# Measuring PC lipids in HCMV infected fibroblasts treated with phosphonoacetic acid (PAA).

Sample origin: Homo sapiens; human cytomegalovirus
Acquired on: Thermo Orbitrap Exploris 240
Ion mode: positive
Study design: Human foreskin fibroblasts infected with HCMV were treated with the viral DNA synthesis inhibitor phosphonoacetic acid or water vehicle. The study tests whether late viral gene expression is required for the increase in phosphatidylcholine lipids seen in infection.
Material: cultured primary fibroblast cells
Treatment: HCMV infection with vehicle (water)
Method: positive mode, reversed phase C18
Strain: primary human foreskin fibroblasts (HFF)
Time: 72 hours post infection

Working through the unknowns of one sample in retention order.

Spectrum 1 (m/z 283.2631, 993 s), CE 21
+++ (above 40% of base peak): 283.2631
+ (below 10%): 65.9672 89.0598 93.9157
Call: Ion formula C18H35O2+; adduct and structure open. A better scan would help confirm this. The spectrum may be mixed.

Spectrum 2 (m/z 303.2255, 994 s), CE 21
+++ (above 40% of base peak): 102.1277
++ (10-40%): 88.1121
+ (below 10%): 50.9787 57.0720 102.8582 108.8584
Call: No confident formula. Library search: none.

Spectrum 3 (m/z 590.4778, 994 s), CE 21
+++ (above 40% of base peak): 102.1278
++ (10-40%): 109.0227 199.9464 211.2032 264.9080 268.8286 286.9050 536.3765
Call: Ion formula probably C36H64NO5+. A better scan would help confirm this. Much of the strong signal is not assigned to this ion. The spectrum may be mixed.

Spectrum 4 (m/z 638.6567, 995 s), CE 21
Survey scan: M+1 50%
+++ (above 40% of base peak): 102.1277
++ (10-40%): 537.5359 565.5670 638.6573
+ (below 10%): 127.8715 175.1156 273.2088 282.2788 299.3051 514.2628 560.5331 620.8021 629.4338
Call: Candidate ion formulas, none certain: C40H84N3O2+ 0.23. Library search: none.

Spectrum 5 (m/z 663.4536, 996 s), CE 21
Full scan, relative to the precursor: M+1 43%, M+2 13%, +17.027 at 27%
+++ (above 40% of base peak): 495.2656 [C30H40O4P+] 551.3279 [C34H48O4P+] 607.3907 [C38H56O4P+ loss of C4H8] 663.4531 [precursor]
+ (below 10%): 439.2029 [C26H32O4P+] 496.2688 552.3309 608.3941
Call: [M+H]+ of C42H63O4P, probably Tris(2,4-di-tert-butylphenyl)phosphate, CC(C)(C)c1ccc(OP(=O)(Oc2ccc(C(C)(C)C)cc2C(C)(C)C)Oc2ccc(C(C)(C)C)cc2C(C)(C)C)c(C(C)(C)C)c1. Likely class: Organic phosphoric acids and derivatives.
Ranked candidates for C42H63O4P [M+H]+: Tris(2,4-di-tert-butylphenyl)phosphate, CC(C)(C)c1ccc(OP(=O)(Oc2ccc(C(C)(C)C)cc2C(C)(C)C)Oc2ccc(C(C)(C)C)cc2C(C)(C)C)c(C(C)(C)C)c1 0.81 | not listed 0.19

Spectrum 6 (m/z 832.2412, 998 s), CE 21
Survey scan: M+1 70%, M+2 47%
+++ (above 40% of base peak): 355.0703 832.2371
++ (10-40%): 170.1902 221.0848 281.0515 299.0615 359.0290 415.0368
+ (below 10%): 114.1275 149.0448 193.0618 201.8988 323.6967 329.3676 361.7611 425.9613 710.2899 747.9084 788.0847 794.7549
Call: No confident formula. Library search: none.

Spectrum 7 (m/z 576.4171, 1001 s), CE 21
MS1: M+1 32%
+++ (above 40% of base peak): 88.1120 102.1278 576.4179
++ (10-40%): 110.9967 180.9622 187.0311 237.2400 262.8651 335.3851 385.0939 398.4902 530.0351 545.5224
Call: No confident formula. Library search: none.

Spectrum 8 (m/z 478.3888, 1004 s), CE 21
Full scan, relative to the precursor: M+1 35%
+++ (above 40% of base peak): 88.1121 [C5H14N+]
++ (10-40%): 478.3895 [precursor]
+ (below 10%): 71.0856 [C5H11+] 114.9051 116.1558 135.1788 152.8240 438.5017 455.9122
Call: Ion formula probably C29H52NO4+.

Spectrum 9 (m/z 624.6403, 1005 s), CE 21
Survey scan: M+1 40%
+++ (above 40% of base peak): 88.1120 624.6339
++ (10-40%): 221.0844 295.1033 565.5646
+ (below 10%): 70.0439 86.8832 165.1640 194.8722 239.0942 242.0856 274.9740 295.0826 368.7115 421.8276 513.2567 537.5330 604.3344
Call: No confident formula. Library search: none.

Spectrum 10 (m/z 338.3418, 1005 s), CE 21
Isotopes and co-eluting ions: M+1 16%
+++ (above 40% of base peak): 338.3417 [precursor]
+ (below 10%): 83.0856 [C6H11+] 97.1013 [C7H13+] 203.0851 256.2635 [C16H34NO+ loss of C6H10] 303.3054 [C22H39+ loss of H2O + NH3] 321.3152 [C22H41O+ loss of NH3]
Call: Ion C22H44NO+, likely [M+H]+ of C22H43NO; structure open.
Ranked candidates for C22H43NO [M+H]+: N-cyclohexylhexadecanamide, CCCCCCCCCCCCCCCC(=O)NC1CCCCC1 0.11 | not listed 0.89

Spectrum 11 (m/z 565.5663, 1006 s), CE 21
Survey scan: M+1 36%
+++ (above 40% of base peak): 565.5666 [precursor]
++ (10-40%): 281.2956 [C18H37N2+] 282.2791 [C18H36NO+] 299.3061 [C18H39N2O+] 309.3267 [C20H41N2+] 310.3106 [C20H40NO+] 327.3370 [C20H43N2O+]
+ (below 10%): 95.8752 134.9709 141.8696 278.2740 378.9392 396.7960 500.4011
Call: Likely N-[2-(hexadecanoylamino)ethyl]octadecanamide, CCCCCCCCCCCCCCCCCC(=O)NCCNC(=O)CCCCCCCCCCCCCCC or a close isomer (C36H72N2O2, [M+H]+).
Ranked candidates for C36H72N2O2 [M+H]+: N-[2-(hexadecanoylamino)ethyl]octadecanamide, CCCCCCCCCCCCCCCCCC(=O)NCCNC(=O)CCCCCCCCCCCCCCC 0.72 | not listed 0.28

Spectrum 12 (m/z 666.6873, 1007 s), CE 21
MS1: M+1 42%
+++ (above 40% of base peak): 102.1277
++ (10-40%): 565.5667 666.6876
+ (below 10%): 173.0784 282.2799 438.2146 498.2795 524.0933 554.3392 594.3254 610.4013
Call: Candidate ion formulas, none certain: C42H88N3O2+ 0.18. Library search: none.

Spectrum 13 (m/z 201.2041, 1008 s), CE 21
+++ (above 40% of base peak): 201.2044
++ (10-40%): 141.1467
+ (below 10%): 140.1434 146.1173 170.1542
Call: Ion formula C12H26NO+; adduct and structure open. The selected precursor is its M+1 isotope peak.

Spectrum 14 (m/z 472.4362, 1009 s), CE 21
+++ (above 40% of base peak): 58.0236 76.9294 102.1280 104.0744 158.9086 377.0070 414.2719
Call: Ion formula probably C28H58NO4+. Much of the strong signal is not assigned to this ion.

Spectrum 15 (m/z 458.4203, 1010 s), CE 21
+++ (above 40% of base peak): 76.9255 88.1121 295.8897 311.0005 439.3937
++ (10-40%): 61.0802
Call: Ion formula probably C27H56NO4+. Much of the strong signal is not assigned to this ion.
